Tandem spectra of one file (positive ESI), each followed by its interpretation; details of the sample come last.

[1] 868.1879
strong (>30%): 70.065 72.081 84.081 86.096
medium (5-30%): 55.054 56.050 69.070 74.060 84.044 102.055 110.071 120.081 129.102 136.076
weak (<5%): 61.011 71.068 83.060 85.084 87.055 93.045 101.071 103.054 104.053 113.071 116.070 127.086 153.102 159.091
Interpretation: Fragments with one fitting formula: 110.071 C5H8N3+, 102.055 C4H8NO2+, 86.096 C5H12N+, 84.081 C5H10N+, 84.044 C4H6NO+, 74.060 C3H8NO+, 72.081 C4H10N+, 70.065 C4H8N+, 69.070 C5H9+, 56.050 C3H6N+, 55.054 C4H7+. Commonly read as 110.071 (histidine immonium), 86.096 (leucine or isoleucine immonium), 84.081 (lysine or pipecolate immonium), though other structures fit. Eluted at 5.1 min.

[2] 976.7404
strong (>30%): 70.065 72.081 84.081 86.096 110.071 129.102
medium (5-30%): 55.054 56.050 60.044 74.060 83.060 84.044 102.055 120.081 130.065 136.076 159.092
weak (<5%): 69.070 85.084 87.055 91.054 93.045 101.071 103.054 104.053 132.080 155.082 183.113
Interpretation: Fragments with one fitting formula: 159.092 C10H11N2+, 130.065 C9H8N+, 110.071 C5H8N3+, 102.055 C4H8NO2+, 86.096 C5H12N+, 84.081 C5H10N+, 84.044 C4H6NO+, 83.060 C4H7N2+, 74.060 C3H8NO+, 72.081 C4H10N+, 70.065 C4H8N+, 60.044 C2H6NO+, 56.050 C3H6N+, 55.054 C4H7+. Commonly read as 110.071 (histidine immonium), 86.096 (leucine or isoleucine immonium), 84.081 (lysine or pipecolate immonium), though other structures fit. Eluted at 5.1 min.

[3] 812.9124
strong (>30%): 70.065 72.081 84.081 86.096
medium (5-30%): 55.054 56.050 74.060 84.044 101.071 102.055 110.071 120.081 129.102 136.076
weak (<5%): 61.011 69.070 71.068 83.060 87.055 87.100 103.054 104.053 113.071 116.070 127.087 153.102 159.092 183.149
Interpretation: Fragments with one fitting formula: 110.071 C5H8N3+, 102.055 C4H8NO2+, 101.071 C4H9N2O+, 86.096 C5H12N+, 84.081 C5H10N+, 84.044 C4H6NO+, 74.060 C3H8NO+, 72.081 C4H10N+, 70.065 C4H8N+, 56.050 C3H6N+, 55.054 C4H7+. Commonly read as 110.071 (histidine immonium), 86.096 (leucine or isoleucine immonium), 84.081 (lysine or pipecolate immonium), though other structures fit. Eluted at 5.1 min.

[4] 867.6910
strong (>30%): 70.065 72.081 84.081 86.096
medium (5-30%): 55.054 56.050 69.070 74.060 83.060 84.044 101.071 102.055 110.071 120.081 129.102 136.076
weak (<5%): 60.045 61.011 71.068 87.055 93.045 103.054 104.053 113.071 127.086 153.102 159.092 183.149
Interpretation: Fragments with one fitting formula: 110.071 C5H8N3+, 102.055 C4H8NO2+, 101.071 C4H9N2O+, 86.096 C5H12N+, 84.081 C5H10N+, 84.044 C4H6NO+, 83.060 C4H7N2+, 74.060 C3H8NO+, 72.081 C4H10N+, 70.065 C4H8N+, 69.070 C5H9+, 56.050 C3H6N+, 55.054 C4H7+. Commonly read as 110.071 (histidine immonium), 86.096 (leucine or isoleucine immonium), 84.081 (lysine or pipecolate immonium), though other structures fit. Eluted at 5.1 min.

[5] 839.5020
strong (>30%): 70.065 [C4H8N+] 72.081 [C4H10N+] 84.044 [C4H6NO+] 84.081 [C5H10N+] 86.096 [C5H12N+] 120.081 136.076
medium (5-30%): 55.054 [C4H7+] 56.050 [C3H6N+] 61.011 69.070 [C5H9+] 74.060 [C3H8NO+] 83.060 [C4H7N2+] 87.055 [C3H7N2O+] 88.039 [C3H6NO2+] 101.071 [C4H9N2O+] 103.054 [C8H7+] 104.053 110.071 [C5H8N3+] 119.049 [C8H7O+] 129.102 130.065 [C9H8N+] 132.081 [C9H10N+] 159.091 [C10H11N2+]
weak (<5%): 60.045 [C2H6NO+] 70.029 [C3H4NO+] 87.100 183.149 [C10H19N2O+]
Interpretation: Ion formula probably C43H67N8O9+. Another ion of the same compound would help confirm this. Eluted at 5.1 min.

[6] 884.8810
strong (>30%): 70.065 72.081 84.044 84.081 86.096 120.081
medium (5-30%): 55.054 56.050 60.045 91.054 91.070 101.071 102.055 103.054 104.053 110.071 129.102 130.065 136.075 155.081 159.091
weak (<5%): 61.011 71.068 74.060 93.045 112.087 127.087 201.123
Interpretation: Fragments with one fitting formula: 159.091 C10H11N2+, 155.081 C7H11N2O2+, 130.065 C9H8N+, 110.071 C5H8N3+, 103.054 C8H7+, 102.055 C4H8NO2+, 101.071 C4H9N2O+, 91.054 C7H7+, 86.096 C5H12N+, 84.081 C5H10N+, 84.044 C4H6NO+, 72.081 C4H10N+, 70.065 C4H8N+, 60.045 C2H6NO+, 56.050 C3H6N+, 55.054 C4H7+. Commonly read as 110.071 (histidine immonium), 86.096 (leucine or isoleucine immonium), 84.081 (lysine or pipecolate immonium), though other structures fit. Eluted at 5.1 min.

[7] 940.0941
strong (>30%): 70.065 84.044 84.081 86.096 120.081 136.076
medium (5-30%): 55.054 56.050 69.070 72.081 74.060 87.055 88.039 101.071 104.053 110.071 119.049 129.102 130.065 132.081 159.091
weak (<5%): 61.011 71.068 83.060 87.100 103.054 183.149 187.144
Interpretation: Fragments with one fitting formula: 159.091 C10H11N2+, 132.081 C9H10N+, 130.065 C9H8N+, 110.071 C5H8N3+, 101.071 C4H9N2O+, 88.039 C3H6NO2+, 87.055 C3H7N2O+, 86.096 C5H12N+, 84.081 C5H10N+, 84.044 C4H6NO+, 74.060 C3H8NO+, 72.081 C4H10N+, 70.065 C4H8N+, 69.070 C5H9+, 56.050 C3H6N+, 55.054 C4H7+. Commonly read as 110.071 (histidine immonium), 86.096 (leucine or isoleucine immonium), 84.081 (lysine or pipecolate immonium), though other structures fit. Eluted at 5.1 min.

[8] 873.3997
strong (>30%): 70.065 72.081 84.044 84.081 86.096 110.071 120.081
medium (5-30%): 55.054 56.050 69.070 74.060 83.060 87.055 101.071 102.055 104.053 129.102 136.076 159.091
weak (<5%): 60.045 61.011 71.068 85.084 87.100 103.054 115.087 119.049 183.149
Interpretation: Fragments with one fitting formula: 110.071 C5H8N3+, 102.055 C4H8NO2+, 101.071 C4H9N2O+, 87.055 C3H7N2O+, 86.096 C5H12N+, 84.081 C5H10N+, 84.044 C4H6NO+, 83.060 C4H7N2+, 74.060 C3H8NO+, 72.081 C4H10N+, 70.065 C4H8N+, 69.070 C5H9+, 56.050 C3H6N+, 55.054 C4H7+. Commonly read as 110.071 (histidine immonium), 86.096 (leucine or isoleucine immonium), 84.081 (lysine or pipecolate immonium), though other structures fit. Eluted at 5.1 min.

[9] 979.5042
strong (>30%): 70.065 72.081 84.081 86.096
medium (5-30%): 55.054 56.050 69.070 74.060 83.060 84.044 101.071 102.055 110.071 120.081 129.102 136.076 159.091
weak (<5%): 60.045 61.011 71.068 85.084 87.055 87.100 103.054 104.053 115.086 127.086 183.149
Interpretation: Fragments with one fitting formula: 159.091 C10H11N2+, 110.071 C5H8N3+, 102.055 C4H8NO2+, 101.071 C4H9N2O+, 86.096 C5H12N+, 84.081 C5H10N+, 84.044 C4H6NO+, 83.060 C4H7N2+, 74.060 C3H8NO+, 72.081 C4H10N+, 70.065 C4H8N+, 69.070 C5H9+, 56.050 C3H6N+, 55.054 C4H7+. Commonly read as 110.071 (histidine immonium), 86.096 (leucine or isoleucine immonium), 84.081 (lysine or pipecolate immonium), though other structures fit. Eluted at 5.1 min.

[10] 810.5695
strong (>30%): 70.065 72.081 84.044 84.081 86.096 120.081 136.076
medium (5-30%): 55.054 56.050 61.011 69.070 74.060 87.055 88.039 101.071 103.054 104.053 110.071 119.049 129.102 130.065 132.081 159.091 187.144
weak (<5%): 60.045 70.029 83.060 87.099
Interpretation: Fragments with one fitting formula: 159.091 C10H11N2+, 132.081 C9H10N+, 130.065 C9H8N+, 110.071 C5H8N3+, 103.054 C8H7+, 101.071 C4H9N2O+, 88.039 C3H6NO2+, 87.055 C3H7N2O+, 86.096 C5H12N+, 84.081 C5H10N+, 84.044 C4H6NO+, 74.060 C3H8NO+, 72.081 C4H10N+, 70.065 C4H8N+, 69.070 C5H9+, 56.050 C3H6N+, 55.054 C4H7+. Commonly read as 110.071 (histidine immonium), 86.096 (leucine or isoleucine immonium), 84.081 (lysine or pipecolate immonium), though other structures fit. Eluted at 5.1 min.

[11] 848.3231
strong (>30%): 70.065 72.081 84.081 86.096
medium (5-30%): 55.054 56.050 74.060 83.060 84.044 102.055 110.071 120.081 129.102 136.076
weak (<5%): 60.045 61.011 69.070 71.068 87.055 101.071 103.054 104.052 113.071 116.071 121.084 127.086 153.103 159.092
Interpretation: Fragments with one fitting formula: 110.071 C5H8N3+, 102.055 C4H8NO2+, 86.096 C5H12N+, 84.081 C5H10N+, 84.044 C4H6NO+, 83.060 C4H7N2+, 74.060 C3H8NO+, 72.081 C4H10N+, 70.065 C4H8N+, 56.050 C3H6N+, 55.054 C4H7+. Commonly read as 110.071 (histidine immonium), 86.096 (leucine or isoleucine immonium), 84.081 (lysine or pipecolate immonium), though other structures fit. Eluted at 5.1 min.

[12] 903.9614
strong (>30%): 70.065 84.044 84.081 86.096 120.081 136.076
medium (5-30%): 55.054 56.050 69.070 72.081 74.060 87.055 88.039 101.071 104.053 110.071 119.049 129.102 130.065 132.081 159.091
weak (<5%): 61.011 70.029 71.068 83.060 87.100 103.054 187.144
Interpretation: Fragments with one fitting formula: 159.091 C10H11N2+, 132.081 C9H10N+, 130.065 C9H8N+, 110.071 C5H8N3+, 101.071 C4H9N2O+, 88.039 C3H6NO2+, 87.055 C3H7N2O+, 86.096 C5H12N+, 84.081 C5H10N+, 84.044 C4H6NO+, 74.060 C3H8NO+, 72.081 C4H10N+, 70.065 C4H8N+, 69.070 C5H9+, 56.050 C3H6N+, 55.054 C4H7+. Commonly read as 110.071 (histidine immonium), 86.096 (leucine or isoleucine immonium), 84.081 (lysine or pipecolate immonium), though other structures fit. Eluted at 5.2 min.

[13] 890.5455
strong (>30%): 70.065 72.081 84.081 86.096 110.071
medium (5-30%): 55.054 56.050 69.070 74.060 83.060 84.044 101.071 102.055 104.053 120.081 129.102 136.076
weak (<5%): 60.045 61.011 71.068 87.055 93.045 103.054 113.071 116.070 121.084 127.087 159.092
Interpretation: Fragments with one fitting formula: 110.071 C5H8N3+, 102.055 C4H8NO2+, 101.071 C4H9N2O+, 86.096 C5H12N+, 84.081 C5H10N+, 84.044 C4H6NO+, 83.060 C4H7N2+, 74.060 C3H8NO+, 72.081 C4H10N+, 70.065 C4H8N+, 69.070 C5H9+, 56.050 C3H6N+, 55.054 C4H7+. Commonly read as 110.071 (histidine immonium), 86.096 (leucine or isoleucine immonium), 84.081 (lysine or pipecolate immonium), though other structures fit. Eluted at 5.2 min.

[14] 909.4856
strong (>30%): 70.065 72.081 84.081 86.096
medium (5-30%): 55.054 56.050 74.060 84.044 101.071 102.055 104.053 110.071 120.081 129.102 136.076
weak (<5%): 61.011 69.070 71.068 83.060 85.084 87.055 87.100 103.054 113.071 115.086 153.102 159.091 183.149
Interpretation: Fragments with one fitting formula: 110.071 C5H8N3+, 102.055 C4H8NO2+, 101.071 C4H9N2O+, 86.096 C5H12N+, 84.081 C5H10N+, 84.044 C4H6NO+, 74.060 C3H8NO+, 72.081 C4H10N+, 70.065 C4H8N+, 56.050 C3H6N+, 55.054 C4H7+. Commonly read as 110.071 (histidine immonium), 86.096 (leucine or isoleucine immonium), 84.081 (lysine or pipecolate immonium), though other structures fit. Eluted at 5.2 min.

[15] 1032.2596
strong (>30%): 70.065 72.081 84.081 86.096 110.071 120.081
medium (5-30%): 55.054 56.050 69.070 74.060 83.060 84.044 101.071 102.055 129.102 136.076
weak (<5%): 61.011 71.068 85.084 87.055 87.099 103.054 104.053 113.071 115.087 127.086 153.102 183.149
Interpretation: Fragments with one fitting formula: 110.071 C5H8N3+, 102.055 C4H8NO2+, 101.071 C4H9N2O+, 86.096 C5H12N+, 84.081 C5H10N+, 84.044 C4H6NO+, 83.060 C4H7N2+, 74.060 C3H8NO+, 72.081 C4H10N+, 70.065 C4H8N+, 69.070 C5H9+, 56.050 C3H6N+, 55.054 C4H7+. Commonly read as 110.071 (histidine immonium), 86.096 (leucine or isoleucine immonium), 84.081 (lysine or pipecolate immonium), though other structures fit. Eluted at 5.2 min.

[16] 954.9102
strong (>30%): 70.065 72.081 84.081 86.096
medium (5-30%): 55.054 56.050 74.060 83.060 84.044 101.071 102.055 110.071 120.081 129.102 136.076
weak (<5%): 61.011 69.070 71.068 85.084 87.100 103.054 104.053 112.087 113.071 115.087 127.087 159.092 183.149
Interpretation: Fragments with one fitting formula: 110.071 C5H8N3+, 102.055 C4H8NO2+, 101.071 C4H9N2O+, 86.096 C5H12N+, 84.081 C5H10N+, 84.044 C4H6NO+, 83.060 C4H7N2+, 74.060 C3H8NO+, 72.081 C4H10N+, 70.065 C4H8N+, 56.050 C3H6N+, 55.054 C4H7+. Commonly read as 110.071 (histidine immonium), 86.096 (leucine or isoleucine immonium), 84.081 (lysine or pipecolate immonium), though other structures fit. Eluted at 5.2 min.

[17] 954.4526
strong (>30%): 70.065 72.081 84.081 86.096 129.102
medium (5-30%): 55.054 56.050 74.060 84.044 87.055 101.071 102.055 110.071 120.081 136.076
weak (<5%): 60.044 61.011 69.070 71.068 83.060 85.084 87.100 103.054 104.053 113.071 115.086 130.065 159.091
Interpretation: Fragments with one fitting formula: 110.071 C5H8N3+, 102.055 C4H8NO2+, 101.071 C4H9N2O+, 87.055 C3H7N2O+, 86.096 C5H12N+, 84.081 C5H10N+, 84.044 C4H6NO+, 74.060 C3H8NO+, 72.081 C4H10N+, 70.065 C4H8N+, 56.050 C3H6N+, 55.054 C4H7+. Commonly read as 110.071 (histidine immonium), 86.096 (leucine or isoleucine immonium), 84.081 (lysine or pipecolate immonium), though other structures fit. Eluted at 5.2 min.

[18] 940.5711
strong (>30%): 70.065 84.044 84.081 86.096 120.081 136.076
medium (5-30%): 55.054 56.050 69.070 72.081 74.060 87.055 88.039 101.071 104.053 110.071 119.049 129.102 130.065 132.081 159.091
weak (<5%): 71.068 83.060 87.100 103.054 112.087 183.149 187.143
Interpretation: Fragments with one fitting formula: 159.091 C10H11N2+, 132.081 C9H10N+, 130.065 C9H8N+, 110.071 C5H8N3+, 101.071 C4H9N2O+, 88.039 C3H6NO2+, 87.055 C3H7N2O+, 86.096 C5H12N+, 84.081 C5H10N+, 84.044 C4H6NO+, 74.060 C3H8NO+, 72.081 C4H10N+, 70.065 C4H8N+, 69.070 C5H9+, 56.050 C3H6N+, 55.054 C4H7+. Commonly read as 110.071 (histidine immonium), 86.096 (leucine or isoleucine immonium), 84.081 (lysine or pipecolate immonium), though other structures fit. Eluted at 5.2 min.

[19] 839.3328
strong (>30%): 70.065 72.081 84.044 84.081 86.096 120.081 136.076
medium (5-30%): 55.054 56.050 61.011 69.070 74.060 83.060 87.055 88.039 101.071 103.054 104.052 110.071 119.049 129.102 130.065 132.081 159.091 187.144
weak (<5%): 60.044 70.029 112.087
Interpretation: Fragments with one fitting formula: 159.091 C10H11N2+, 132.081 C9H10N+, 130.065 C9H8N+, 110.071 C5H8N3+, 103.054 C8H7+, 101.071 C4H9N2O+, 88.039 C3H6NO2+, 87.055 C3H7N2O+, 86.096 C5H12N+, 84.081 C5H10N+, 84.044 C4H6NO+, 83.060 C4H7N2+, 74.060 C3H8NO+, 72.081 C4H10N+, 70.065 C4H8N+, 69.070 C5H9+, 56.050 C3H6N+, 55.054 C4H7+. Commonly read as 110.071 (histidine immonium), 86.096 (leucine or isoleucine immonium), 84.081 (lysine or pipecolate immonium), though other structures fit. Eluted at 5.2 min.

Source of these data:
Organism: Mus musculus
Mass spectrometer: Q Exactive
Extract: 70% methanol
Material: liver
Data set: BAAT knockout mouse metabolome
Keywords: Mouse, bile acid, BAAT
